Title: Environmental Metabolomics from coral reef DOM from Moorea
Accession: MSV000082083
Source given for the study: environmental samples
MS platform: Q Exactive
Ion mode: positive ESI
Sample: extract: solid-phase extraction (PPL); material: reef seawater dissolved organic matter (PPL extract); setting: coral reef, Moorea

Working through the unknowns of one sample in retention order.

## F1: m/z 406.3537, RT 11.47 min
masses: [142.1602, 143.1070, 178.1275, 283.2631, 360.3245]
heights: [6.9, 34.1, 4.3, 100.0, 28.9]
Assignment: Fragments with one fitting formula: 143.1070 C8H15O2+. No formula scored well. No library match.

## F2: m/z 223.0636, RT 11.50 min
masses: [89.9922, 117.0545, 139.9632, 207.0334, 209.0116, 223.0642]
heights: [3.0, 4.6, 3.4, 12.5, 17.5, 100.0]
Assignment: Likely siloxane background ion. This scan alone may not settle the call.

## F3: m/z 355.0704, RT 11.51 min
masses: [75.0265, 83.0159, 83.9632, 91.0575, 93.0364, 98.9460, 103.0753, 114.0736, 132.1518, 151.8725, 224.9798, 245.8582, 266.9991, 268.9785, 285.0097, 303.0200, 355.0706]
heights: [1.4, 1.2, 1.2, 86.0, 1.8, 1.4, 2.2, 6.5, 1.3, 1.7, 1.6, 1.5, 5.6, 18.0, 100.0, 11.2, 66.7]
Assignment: Likely siloxane background ion.

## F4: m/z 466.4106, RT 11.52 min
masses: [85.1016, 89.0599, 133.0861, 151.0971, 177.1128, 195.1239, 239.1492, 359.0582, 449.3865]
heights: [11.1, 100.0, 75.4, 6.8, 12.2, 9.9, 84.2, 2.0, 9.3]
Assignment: Fragments with one fitting formula: 151.0971 C6H15O4+, 133.0861 C6H13O3+, 89.0599 C4H9O2+, 85.1016 C6H13+. Possible markers: 133.0861 (polyethylene glycol unit), 89.0599 (polyethylene glycol unit). No formula scored well. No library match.

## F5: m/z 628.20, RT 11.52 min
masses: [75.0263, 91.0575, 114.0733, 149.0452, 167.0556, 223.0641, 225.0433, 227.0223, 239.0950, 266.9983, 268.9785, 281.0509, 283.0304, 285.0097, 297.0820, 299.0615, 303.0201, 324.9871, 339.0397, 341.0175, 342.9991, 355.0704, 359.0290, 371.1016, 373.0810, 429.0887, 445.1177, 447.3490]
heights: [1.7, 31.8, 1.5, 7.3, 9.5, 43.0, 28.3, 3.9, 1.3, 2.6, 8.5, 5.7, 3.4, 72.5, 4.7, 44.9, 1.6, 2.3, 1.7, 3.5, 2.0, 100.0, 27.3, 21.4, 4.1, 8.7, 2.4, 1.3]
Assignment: Likely siloxane background ion.

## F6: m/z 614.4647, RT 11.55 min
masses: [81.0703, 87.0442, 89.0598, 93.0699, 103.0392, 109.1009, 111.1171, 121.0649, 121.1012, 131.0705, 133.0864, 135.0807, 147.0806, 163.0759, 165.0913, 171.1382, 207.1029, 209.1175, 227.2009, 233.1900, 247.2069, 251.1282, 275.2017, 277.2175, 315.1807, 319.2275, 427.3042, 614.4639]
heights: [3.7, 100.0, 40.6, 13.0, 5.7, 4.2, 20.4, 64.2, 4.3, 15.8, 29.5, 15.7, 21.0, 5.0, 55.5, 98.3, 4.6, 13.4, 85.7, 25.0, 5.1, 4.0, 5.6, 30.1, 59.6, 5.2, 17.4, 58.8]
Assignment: Fragments with one fitting formula: 171.1382 C10H19O2+, 165.0913 C10H13O2+, 135.0807 C9H11O+, 133.0864 C6H13O3+, 131.0705 C6H11O3+, 121.0649 C8H9O+, 111.1171 C8H15+, 103.0392 C4H7O3+, 93.0699 C7H9+, 89.0598 C4H9O2+, 87.0442 C4H7O2+. Possible markers: 133.0864 (polyethylene glycol unit), 89.0598 (polyethylene glycol unit). No formula scored well. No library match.

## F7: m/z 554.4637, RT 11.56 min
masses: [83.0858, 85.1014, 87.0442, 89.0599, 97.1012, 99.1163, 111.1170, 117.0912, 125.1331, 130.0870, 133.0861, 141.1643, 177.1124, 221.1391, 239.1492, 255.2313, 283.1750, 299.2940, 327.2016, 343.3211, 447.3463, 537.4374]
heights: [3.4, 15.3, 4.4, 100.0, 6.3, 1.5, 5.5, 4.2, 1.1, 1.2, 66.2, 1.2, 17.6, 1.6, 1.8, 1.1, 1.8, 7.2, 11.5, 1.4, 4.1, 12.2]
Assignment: Fragments with one fitting formula: 133.0861 C6H13O3+, 111.1170 C8H15+, 97.1012 C7H13+, 89.0599 C4H9O2+, 85.1014 C6H13+. Possible markers: 133.0861 (polyethylene glycol unit), 89.0599 (polyethylene glycol unit). No formula scored well. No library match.

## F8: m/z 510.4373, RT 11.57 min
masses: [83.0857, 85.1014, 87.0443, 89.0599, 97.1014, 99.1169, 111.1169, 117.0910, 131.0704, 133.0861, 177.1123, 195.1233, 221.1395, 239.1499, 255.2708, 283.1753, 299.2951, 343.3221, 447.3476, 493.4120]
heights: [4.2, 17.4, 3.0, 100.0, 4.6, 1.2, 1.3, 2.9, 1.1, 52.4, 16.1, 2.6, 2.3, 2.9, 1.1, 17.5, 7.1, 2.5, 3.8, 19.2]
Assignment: Fragments with one fitting formula: 133.0861 C6H13O3+, 89.0599 C4H9O2+, 85.1014 C6H13+. Possible markers: 133.0861 (polyethylene glycol unit), 89.0599 (polyethylene glycol unit). No formula scored well. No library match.

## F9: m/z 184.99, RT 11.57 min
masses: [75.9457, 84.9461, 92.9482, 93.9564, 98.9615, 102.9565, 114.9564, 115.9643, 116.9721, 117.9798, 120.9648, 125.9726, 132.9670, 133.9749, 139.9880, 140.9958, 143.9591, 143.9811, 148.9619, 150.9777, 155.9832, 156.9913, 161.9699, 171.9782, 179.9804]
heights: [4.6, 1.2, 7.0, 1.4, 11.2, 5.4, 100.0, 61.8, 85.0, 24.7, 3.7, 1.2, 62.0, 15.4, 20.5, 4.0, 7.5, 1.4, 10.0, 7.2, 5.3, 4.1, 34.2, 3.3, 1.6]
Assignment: Likely inorganic or metal-containing ion.

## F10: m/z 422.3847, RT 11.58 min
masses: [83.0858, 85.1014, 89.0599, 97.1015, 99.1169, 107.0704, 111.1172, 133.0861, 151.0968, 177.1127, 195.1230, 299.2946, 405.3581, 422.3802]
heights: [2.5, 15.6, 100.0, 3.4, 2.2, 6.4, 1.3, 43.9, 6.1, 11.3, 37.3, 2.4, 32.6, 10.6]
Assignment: Fragments with one fitting formula: 151.0968 C6H15O4+, 133.0861 C6H13O3+, 107.0704 C4H11O3+, 89.0599 C4H9O2+, 85.1014 C6H13+. Possible markers: 133.0861 (polyethylene glycol unit), 89.0599 (polyethylene glycol unit). No formula scored well. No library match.

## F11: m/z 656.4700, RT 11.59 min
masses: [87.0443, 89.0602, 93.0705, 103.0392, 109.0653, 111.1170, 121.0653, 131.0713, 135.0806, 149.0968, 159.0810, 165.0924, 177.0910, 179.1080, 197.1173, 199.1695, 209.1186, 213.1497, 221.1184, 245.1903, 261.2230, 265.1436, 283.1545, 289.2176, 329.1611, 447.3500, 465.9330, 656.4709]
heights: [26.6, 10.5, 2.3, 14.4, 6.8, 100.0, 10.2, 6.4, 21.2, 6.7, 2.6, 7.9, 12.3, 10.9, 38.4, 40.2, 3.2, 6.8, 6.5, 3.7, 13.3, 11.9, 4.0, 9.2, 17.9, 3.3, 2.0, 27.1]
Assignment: Fragments with one fitting formula: 135.0806 C9H11O+, 121.0653 C8H9O+, 111.1170 C8H15+, 109.0653 C7H9O+, 103.0392 C4H7O3+, 89.0602 C4H9O2+, 87.0443 C4H7O2+. No formula scored well. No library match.

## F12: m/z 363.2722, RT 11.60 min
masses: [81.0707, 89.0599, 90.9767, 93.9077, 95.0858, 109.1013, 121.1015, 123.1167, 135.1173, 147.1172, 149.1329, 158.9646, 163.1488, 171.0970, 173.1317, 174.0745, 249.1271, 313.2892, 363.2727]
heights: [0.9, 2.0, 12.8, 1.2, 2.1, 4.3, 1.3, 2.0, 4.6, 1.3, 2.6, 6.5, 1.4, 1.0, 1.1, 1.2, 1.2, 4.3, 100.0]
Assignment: Fragments with one fitting formula: 163.1488 C12H19+, 149.1329 C11H17+, 147.1172 C11H15+, 135.1173 C10H15+, 123.1167 C9H15+, 121.1015 C9H13+, 109.1013 C8H13+, 95.0858 C7H11+, 89.0599 C4H9O2+. Possible markers: 89.0599 (polyethylene glycol unit). No formula scored well. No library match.

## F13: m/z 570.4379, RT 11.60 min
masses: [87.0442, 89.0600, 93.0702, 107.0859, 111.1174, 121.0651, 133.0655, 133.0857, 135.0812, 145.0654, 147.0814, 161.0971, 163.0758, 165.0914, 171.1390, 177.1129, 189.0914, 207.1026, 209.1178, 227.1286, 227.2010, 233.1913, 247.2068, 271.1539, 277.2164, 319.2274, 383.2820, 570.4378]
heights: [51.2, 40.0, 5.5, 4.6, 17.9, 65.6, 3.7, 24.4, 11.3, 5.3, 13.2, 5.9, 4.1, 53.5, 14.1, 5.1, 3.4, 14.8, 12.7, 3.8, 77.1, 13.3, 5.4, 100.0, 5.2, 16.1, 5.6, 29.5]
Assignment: Fragments with one fitting formula: 165.0914 C10H13O2+, 133.0857 C6H13O3+, 121.0651 C8H9O+, 111.1174 C8H15+, 93.0702 C7H9+, 89.0600 C4H9O2+, 87.0442 C4H7O2+. Possible markers: 133.0857 (polyethylene glycol unit), 89.0600 (polyethylene glycol unit). No formula scored well. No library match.

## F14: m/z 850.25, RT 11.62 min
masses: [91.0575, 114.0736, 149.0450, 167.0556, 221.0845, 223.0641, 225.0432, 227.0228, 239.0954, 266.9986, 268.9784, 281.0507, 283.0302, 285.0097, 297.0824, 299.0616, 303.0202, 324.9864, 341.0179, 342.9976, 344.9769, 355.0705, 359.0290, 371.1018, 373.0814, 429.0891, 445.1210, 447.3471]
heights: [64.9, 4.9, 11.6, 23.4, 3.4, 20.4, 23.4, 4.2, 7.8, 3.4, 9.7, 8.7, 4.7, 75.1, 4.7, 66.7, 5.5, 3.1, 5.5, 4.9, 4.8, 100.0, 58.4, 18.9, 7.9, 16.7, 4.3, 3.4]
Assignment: Likely siloxane background ion.

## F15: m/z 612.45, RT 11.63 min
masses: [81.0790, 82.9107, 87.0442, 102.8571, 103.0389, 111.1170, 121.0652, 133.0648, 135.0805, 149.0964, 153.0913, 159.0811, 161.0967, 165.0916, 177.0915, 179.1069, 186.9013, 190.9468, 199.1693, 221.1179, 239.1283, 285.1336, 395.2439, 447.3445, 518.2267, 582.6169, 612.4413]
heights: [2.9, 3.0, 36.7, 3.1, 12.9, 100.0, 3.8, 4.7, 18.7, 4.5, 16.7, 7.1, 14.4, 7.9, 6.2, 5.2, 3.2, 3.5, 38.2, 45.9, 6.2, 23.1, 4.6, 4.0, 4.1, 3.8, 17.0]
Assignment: Fragments with one fitting formula: 165.0916 C10H13O2+, 153.0913 C9H13O2+, 135.0805 C9H11O+, 111.1170 C8H15+, 103.0389 C4H7O3+, 87.0442 C4H7O2+. No formula scored well. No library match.

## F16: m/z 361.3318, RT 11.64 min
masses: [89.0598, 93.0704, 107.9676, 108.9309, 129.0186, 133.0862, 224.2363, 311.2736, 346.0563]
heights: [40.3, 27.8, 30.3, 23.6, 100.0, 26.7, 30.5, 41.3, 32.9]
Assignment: Fragments with one fitting formula: 133.0862 C6H13O3+, 129.0186 C5H5O4+, 93.0704 C7H9+, 89.0598 C4H9O2+. Possible markers: 133.0862 (polyethylene glycol unit), 89.0598 (polyethylene glycol unit). No formula scored well. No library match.

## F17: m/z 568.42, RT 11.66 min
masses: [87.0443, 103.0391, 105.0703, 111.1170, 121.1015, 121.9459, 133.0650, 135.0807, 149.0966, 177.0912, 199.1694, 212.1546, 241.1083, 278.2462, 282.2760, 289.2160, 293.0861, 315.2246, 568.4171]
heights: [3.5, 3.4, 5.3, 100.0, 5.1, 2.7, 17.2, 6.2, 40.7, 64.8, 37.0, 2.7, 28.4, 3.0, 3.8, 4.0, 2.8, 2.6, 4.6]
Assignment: Fragments with one fitting formula: 149.0966 C10H13O+, 135.0807 C9H11O+, 121.1015 C9H13+, 111.1170 C8H15+, 105.0703 C8H9+. No formula scored well. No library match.

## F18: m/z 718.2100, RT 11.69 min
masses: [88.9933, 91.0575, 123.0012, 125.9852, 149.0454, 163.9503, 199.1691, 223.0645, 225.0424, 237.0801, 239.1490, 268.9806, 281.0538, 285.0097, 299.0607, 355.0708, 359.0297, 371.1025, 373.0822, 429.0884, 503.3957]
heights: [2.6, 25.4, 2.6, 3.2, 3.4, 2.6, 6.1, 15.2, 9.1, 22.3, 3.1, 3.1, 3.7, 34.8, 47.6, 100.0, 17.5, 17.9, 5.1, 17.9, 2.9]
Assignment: Likely siloxane background ion.

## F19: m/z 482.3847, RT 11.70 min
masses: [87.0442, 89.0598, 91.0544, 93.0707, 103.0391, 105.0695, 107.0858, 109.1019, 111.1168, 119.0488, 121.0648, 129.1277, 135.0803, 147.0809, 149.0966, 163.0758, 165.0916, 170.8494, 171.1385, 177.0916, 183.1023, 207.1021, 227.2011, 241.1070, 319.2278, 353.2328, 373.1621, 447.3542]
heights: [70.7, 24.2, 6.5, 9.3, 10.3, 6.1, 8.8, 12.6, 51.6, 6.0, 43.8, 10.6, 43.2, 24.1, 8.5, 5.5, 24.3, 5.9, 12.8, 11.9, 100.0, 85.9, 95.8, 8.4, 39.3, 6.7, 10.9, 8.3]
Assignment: Fragments with one fitting formula: 171.1385 C10H19O2+, 165.0916 C10H13O2+, 149.0966 C10H13O+, 135.0803 C9H11O+, 129.1277 C8H17O+, 121.0648 C8H9O+, 111.1168 C8H15+, 107.0858 C8H11+, 103.0391 C4H7O3+, 91.0544 C7H7+, 89.0598 C4H9O2+, 87.0442 C4H7O2+. Possible markers: 89.0598 (polyethylene glycol unit). No formula scored well. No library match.
